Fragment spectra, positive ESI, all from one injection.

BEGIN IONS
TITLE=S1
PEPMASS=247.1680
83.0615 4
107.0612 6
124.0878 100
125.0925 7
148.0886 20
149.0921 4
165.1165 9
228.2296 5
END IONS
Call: Ion formula probably C12H19N6+. Eluted at 731 s.
Peak assignments: 107.0612: C6H7N2+; 124.0878: C6H10N3+; 148.0886: C8H10N3+ loss of C4H9N3

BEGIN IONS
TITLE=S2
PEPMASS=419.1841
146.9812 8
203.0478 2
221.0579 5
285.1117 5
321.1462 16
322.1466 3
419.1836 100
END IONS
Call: Ranked ion formulas (unconfirmed): C21H27N2O7+, score 0.45. Eluted at 410 s.

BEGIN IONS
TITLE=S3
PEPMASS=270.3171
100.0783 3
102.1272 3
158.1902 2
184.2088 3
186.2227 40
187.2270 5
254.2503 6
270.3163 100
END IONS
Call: The ion is C18H40N+. Class: Organonitrogen compounds. This scan alone may not settle the call. Eluted at 732 s.
Peak assignments: 184.2088: C12H26N+ loss of C6H14; 186.2227: C12H28N+ loss of C6H12; 270.3163: C18H40N+ (precursor)

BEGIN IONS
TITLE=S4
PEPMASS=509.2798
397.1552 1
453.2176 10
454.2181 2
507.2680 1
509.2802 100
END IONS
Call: Ion formula probably C29H43NaO4P+. This ion alone may not settle the call. Eluted at 462 s.
Peak assignments: 397.1552: C21H27NaO4P+; 453.2176: C25H35NaO4P+ loss of C4H8; 509.2802: C29H43NaO4P+ (precursor)

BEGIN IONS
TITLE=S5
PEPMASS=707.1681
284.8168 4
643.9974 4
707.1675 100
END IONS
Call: Reads as siloxane background ion. This scan alone may not settle the call. Eluted at 576 s.

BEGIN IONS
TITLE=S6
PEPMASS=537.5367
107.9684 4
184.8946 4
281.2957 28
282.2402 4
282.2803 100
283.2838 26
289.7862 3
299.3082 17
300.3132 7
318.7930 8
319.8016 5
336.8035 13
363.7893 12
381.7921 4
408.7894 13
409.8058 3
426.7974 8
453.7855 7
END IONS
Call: [M+H]+ of C34H68N2O2; a weak lead is N-[2-(hexadecanoylamino)ethyl]hexadecanamide, CCCCCCCCCCCCCCCC(=O)NCCNC(=O)CCCCCCCCCCCCCCC or something close to it. Class: Fatty Acyls. Eluted at 685 s.
Peak assignments: 281.2957: C18H37N2+; 282.2803: C18H36NO+; 299.3082: C18H39N2O+
Ranked candidates for C34H68N2O2 [M+H]+: 0.64 N-[2-(hexadecanoylamino)ethyl]hexadecanamide, CCCCCCCCCCCCCCCC(=O)NCCNC(=O)CCCCCCCCCCCCCCC; 0.36 none of these

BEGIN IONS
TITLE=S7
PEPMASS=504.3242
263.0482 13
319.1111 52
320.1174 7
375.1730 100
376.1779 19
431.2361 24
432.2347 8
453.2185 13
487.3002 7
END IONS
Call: Tentatively CC(C)(C)c1cc2c(c(C(C)(C)C)c1)OP(=O)(O)Oc1c(cc(C(C)(C)C)cc1C(C)(C)C)C2 (C29H43O4P, [M+NH4]+). Eluted at 465 s.
Peak assignments: 263.0482: C13H12O4P+; 319.1111: C17H20O4P+; 375.1730: C21H28O4P+; 431.2361: C25H36O4P+ loss of C4H11N; 432.2347: C24H35NO4P+ loss of C5H12; 487.3002: C29H44O4P+ loss of NH3
Ranked candidates for C29H43O4P [M+NH4]+: 0.61 CC(C)(C)c1cc2c(c(C(C)(C)C)c1)OP(=O)(O)Oc1c(cc(C(C)(C)C)cc1C(C)(C)C)C2; 0.39 none of these

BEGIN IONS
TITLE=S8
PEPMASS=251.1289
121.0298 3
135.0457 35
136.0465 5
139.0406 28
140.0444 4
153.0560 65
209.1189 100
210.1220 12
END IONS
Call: C14H19O4+; most likely C14H18O4 as [M+H]+. No structure assigned. Eluted at 328 s.
Peak assignments: 135.0457: C8H7O2+; 139.0406: C7H7O3+; 153.0560: C8H9O3+ loss of C6H10O; 209.1189: C12H17O3+ loss of C2H2O

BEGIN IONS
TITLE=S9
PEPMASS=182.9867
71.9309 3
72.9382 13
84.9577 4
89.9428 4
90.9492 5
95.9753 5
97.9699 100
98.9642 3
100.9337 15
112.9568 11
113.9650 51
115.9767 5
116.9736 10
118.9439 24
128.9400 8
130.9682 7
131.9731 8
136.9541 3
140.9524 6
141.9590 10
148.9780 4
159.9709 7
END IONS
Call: Reads as inorganic or metal-containing ion. Eluted at 740 s.

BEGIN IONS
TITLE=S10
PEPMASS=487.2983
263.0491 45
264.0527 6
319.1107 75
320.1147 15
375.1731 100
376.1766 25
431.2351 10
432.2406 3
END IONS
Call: Tentatively CC(C)(C)c1cc2c(c(C(C)(C)C)c1)OP(=O)(O)Oc1c(cc(C(C)(C)C)cc1C(C)(C)C)C2 (C29H43O4P, [M+H]+). Eluted at 463 s.
Peak assignments: 263.0491: C13H12O4P+; 319.1107: C17H20O4P+; 375.1731: C21H28O4P+; 431.2351: C25H36O4P+ loss of C4H8
Ranked candidates for C29H43O4P [M+H]+: 0.53 CC(C)(C)c1cc2c(c(C(C)(C)C)c1)OP(=O)(O)Oc1c(cc(C(C)(C)C)cc1C(C)(C)C)C2; 0.04 CC(C)(C)c1ccc2c(C(C)(C)C)c1Cc1c(C(C)(C)C)ccc(c1C(C)(C)C)OP(=O)(O)O2; 0.04 COP1(=O)Oc2c(cc(C(C)(C)C)cc2C(C)(C)C)-c2cc(C(C)(C)C)cc(C(C)(C)C)c2O1; 0.04 CC(C)(C)c1cc2c(c(C(C)(C)C)c1)Cc1c(cc(C(C)(C)C)cc1C(C)(C)C)OP(=O)(O)O2; 0.35 none of these

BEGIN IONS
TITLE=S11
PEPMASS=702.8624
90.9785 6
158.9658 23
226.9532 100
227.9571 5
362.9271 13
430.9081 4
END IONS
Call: Likely salt cluster ion: C7H14O21P2Na9+. Eluted at 730 s.

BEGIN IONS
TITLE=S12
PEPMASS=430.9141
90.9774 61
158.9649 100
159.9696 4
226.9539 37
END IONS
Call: Reads as inorganic or metal-containing ion. Eluted at 729 s.

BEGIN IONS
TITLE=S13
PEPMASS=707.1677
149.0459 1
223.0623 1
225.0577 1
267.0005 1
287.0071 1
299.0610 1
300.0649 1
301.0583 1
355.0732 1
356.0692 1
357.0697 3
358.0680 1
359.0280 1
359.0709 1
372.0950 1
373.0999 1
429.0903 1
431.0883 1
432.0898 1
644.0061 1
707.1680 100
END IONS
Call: Reads as siloxane background ion. This scan alone may not settle the call. Eluted at 574 s.

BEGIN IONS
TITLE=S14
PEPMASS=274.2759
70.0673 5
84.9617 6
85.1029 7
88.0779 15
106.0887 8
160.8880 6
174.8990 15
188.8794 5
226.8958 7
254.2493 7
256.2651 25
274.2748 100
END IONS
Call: The ion is C16H36NO2+. This scan alone may not settle the call. Eluted at 733 s.

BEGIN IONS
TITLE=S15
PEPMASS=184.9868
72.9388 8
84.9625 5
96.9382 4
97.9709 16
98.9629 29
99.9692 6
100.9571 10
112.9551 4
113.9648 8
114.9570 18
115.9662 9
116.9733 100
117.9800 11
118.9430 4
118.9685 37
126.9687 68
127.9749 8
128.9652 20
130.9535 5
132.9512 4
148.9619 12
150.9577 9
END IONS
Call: Reads as inorganic or metal-containing ion. Eluted at 733 s.

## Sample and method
Source: Homo sapiens
Acquired on: maXis
Method: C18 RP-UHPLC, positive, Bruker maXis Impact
Treatment: before probiotic supplement
Clinical group: pregnant
Material: urine
Project: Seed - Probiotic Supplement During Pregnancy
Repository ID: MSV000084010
